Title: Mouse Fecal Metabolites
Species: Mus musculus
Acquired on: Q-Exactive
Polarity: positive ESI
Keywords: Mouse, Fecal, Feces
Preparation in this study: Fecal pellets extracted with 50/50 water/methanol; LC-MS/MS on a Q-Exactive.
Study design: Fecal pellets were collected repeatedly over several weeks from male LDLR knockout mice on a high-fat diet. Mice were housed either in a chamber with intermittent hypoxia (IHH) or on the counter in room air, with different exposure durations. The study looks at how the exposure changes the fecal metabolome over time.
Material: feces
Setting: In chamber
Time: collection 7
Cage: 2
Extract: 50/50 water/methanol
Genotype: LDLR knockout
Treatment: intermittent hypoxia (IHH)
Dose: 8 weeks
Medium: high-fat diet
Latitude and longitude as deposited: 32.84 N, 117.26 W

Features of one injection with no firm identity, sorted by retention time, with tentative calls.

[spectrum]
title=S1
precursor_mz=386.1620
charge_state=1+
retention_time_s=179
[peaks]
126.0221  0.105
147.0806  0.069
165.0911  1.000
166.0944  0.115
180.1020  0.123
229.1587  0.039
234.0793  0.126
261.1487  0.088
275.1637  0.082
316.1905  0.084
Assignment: [M+H]+ of C18H27NO6S; best candidate, uncertain: alpha-CEHC taurine, Cc1c(C)c2c(c(C)c1O)CCC(C)(CCC(=O)NCCS(=O)(=O)O)O2. Confidence 0.66.
Annotated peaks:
- 126.0221 C2H8NO3S+
- 147.0806 C10H11O+
- 165.0911 C10H13O2+
- 180.1020 C10H14NO2+
- 234.0793 C9H16NO4S+
- 261.1487 C16H21O3+
- 275.1637 C17H23O3+
Candidates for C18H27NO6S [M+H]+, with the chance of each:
- alpha-CEHC taurine, Cc1c(C)c2c(c(C)c1O)CCC(C)(CCC(=O)NCCS(=O)(=O)O)O2: 0.66
- something else: 0.34

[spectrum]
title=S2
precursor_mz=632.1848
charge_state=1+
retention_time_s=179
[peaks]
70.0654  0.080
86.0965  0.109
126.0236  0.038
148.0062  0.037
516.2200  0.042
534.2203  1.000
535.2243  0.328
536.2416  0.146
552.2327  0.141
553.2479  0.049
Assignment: Low-mass fragments fit 86.0965 C5H12N+, 70.0654 C4H8N+.

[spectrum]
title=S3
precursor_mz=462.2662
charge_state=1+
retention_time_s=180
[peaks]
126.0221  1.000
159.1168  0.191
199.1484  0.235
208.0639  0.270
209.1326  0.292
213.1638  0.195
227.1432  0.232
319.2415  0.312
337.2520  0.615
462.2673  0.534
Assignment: Tentative composition C26H40NO4S+. Confidence 0.64.
Annotated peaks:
- 126.0221 C2H8NO3S+
- 159.1168 C12H15+
- 199.1484 C15H19+
- 208.0639 C7H14NO4S+
- 209.1326 C16H17+
- 213.1638 C16H21+
- 227.1432 C16H19O+
- 319.2415 C24H31+
- 337.2520 C24H33O+
- 462.2673 C26H40NO4S+ (precursor)

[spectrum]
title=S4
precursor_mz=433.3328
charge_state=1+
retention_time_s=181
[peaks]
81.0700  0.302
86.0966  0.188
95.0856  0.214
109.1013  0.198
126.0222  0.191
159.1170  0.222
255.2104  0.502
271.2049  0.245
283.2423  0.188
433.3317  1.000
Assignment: Low-mass fragments fit 159.1170 C12H15+, 109.1013 C8H13+, 95.0856 C7H11+, 86.0966 C5H12N+, 81.0700 C6H9+. Often a marker: 86.0966 (leucine or isoleucine immonium); isomers are possible.

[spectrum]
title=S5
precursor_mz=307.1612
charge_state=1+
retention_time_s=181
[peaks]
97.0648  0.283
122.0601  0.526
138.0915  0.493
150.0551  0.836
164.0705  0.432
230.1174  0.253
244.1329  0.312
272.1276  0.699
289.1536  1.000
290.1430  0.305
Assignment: No confident match or formula.

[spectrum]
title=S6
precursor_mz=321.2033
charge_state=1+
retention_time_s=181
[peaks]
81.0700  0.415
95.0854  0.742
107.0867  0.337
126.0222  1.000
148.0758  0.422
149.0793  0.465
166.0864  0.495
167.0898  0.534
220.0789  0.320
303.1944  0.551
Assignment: Tentative composition C19H29O4+. This scan alone may not settle the call. Some main peaks are unassigned, so the spectrum may be mixed.

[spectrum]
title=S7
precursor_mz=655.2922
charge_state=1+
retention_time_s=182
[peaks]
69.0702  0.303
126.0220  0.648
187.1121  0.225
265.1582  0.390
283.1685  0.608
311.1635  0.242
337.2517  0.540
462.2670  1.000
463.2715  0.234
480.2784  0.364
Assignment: Tentative composition C28H51N2O11S2+. This scan alone may not settle the call. Confidence 0.74.
Annotated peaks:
- 69.0702 C5H9+
- 126.0220 C2H8NO3S+
- 187.1121 C13H15O+

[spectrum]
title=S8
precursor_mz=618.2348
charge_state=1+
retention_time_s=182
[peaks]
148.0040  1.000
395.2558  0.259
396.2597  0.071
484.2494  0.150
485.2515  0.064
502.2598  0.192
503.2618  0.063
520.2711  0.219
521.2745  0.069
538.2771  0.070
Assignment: Tentatively 3-Sulfocholyltaurine, CC(CCC(=O)NCCS(=O)(=O)O)C1CCC2C3C(O)CC4CC(OS(=O)(=O)O)CCC4(C)C3CC(O)C12C or a related isomer (C26H45NO10S2, [M+Na]+). Confidence 0.52.
Annotated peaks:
- 520.2711 C26H43NNaO6S+ (loss of H2O4S)
Candidates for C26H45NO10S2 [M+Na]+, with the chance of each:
- 3-Sulfocholyltaurine, CC(CCC(=O)NCCS(=O)(=O)O)C1CCC2C3C(O)CC4CC(OS(=O)(=O)O)CCC4(C)C3CC(O)C12C: 0.14
- CC(CCC(=O)NCCS(=O)(=O)O)C1CCC2C3C(OS(=O)(=O)O)CC4CC(O)CCC4(C)C3CC(O)C12C: 0.09
- CC(CCC(=O)NCCS(=O)(=O)O)C1CCC2C3C(OS(=O)(=O)O)C(O)C4CC(O)CCC4(C)C3CCC12C: 0.07
- something else: 0.70

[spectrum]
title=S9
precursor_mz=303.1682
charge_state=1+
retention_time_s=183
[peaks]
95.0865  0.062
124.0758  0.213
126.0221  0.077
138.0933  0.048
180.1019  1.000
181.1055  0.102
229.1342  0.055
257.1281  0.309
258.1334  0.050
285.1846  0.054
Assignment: Tentative composition C17H23N2O3+. This scan alone may not settle the call. Confidence 0.59.
Annotated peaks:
- 95.0865 C7H11+
- 124.0758 C7H10NO+
- 180.1019 C10H14NO2+
- 229.1342 C14H17N2O+ (loss of C3H6O2)
- 257.1281 C15H17N2O2+ (loss of C2H6O)

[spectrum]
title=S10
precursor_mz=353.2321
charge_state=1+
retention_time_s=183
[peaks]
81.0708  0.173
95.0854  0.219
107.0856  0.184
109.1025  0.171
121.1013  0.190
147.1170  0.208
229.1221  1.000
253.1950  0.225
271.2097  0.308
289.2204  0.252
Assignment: Ion C20H33O5+, likely [M+H]+ of C20H32O5; structure open.

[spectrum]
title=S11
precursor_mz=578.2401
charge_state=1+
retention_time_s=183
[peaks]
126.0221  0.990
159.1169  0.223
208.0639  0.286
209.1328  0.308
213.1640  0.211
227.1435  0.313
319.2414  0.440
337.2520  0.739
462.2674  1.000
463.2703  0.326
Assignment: Tentatively 3-Sulfocholyltaurine, CC(CCC(=O)NCCS(=O)(=O)O)C1CCC2C3C(O)CC4CC(OS(=O)(=O)O)CCC4(C)C3CC(O)C12C or a related isomer (C26H45NO10S2, [M+H-H2O]+). Confidence 0.52.
Annotated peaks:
- 126.0221 C2H8NO3S+
- 159.1169 C12H15+
- 208.0639 C7H14NO4S+
- 209.1328 C16H17+
- 213.1640 C16H21+
- 227.1435 C16H19O+
- 319.2414 C24H31+
- 337.2520 C24H33O+
- 462.2674 C22H40NO9+
Candidates, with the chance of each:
- 3-Sulfocholyltaurine, CC(CCC(=O)NCCS(=O)(=O)O)C1CCC2C3C(O)CC4CC(OS(=O)(=O)O)CCC4(C)C3CC(O)C12C as [M+H-H2O]+: 0.20
- CC(CCC(=O)NCCS(=O)(=O)O)C1CCC2C3C(OS(=O)(=O)O)CC4CC(O)CCC4(C)C3CC(O)C12C as [M+H-H2O]+: 0.07
- CC(CCC(=O)NCCS(=O)(=O)O)C1CCC2C3C(O)C=C4CC(OS(=O)(=O)O)CCC4(C)C3CCC12C as [M+H]+: 0.06
- something else: 0.67

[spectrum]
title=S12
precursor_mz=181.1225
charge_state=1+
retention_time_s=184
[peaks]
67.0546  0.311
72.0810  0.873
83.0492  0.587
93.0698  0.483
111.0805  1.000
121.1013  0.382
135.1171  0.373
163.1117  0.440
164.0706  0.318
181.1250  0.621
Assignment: Neutral losses: H2O to 163.1117, CH2O2 to 135.1171, C2H4O2 to 121.1013. Low-mass fragments fit 135.1171 C10H15+, 121.1013 C9H13+, 93.0698 C7H9+, 72.0810 C4H10N+, 67.0546 C5H7+.

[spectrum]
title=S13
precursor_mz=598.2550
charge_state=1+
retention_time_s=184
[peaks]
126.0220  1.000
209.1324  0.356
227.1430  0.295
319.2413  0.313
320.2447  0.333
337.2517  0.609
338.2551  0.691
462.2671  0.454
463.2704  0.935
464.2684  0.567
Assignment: No confident match or formula.

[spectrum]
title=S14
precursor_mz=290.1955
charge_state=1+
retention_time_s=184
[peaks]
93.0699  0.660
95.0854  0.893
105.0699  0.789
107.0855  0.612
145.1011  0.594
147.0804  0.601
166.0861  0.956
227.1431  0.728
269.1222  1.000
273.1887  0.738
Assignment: Ion C14H28NO5+, likely [M+NH4]+ of C14H24O5; structure open. This scan alone may not settle the call. Confidence 0.82.
Annotated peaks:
- 93.0699 C7H9+
- 95.0854 C7H11+
- 105.0699 C8H9+
- 107.0855 C8H11+
- 145.1011 C11H13+
- 147.0804 C10H11O+

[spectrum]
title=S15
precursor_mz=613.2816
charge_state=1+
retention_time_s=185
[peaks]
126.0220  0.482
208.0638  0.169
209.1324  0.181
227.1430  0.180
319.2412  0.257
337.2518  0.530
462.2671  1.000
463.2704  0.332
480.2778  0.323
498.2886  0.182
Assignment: Tentatively 3-Sulfocholyltaurine, CC(CCC(=O)NCCS(=O)(=O)O)C1CCC2C3C(O)CC4CC(OS(=O)(=O)O)CCC4(C)C3CC(O)C12C or a related isomer (C26H45NO10S2, [M+NH4]+). Confidence 0.52.
Annotated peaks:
- 126.0220 C2H8NO3S+
- 208.0638 C7H14NO4S+
- 227.1430 C16H19O+
- 462.2671 C22H40NO9+
- 480.2778 C22H42NO10+
- 498.2886 C23H48NO6S2+
Candidates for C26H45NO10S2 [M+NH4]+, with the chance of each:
- 3-Sulfocholyltaurine, CC(CCC(=O)NCCS(=O)(=O)O)C1CCC2C3C(O)CC4CC(OS(=O)(=O)O)CCC4(C)C3CC(O)C12C: 0.28
- CC(CCC(=O)NCCS(=O)(=O)O)C1CCC2C3C(OS(=O)(=O)O)CC4CC(O)CCC4(C)C3CC(O)C12C: 0.14
- CC(CCC(=O)NCCS(=O)(=O)O)C1CCC2C3C(O)CC4CC(O)CCC4(C)C3CC(OS(=O)(=O)O)C12C (in silico): 0.03
- something else: 0.55
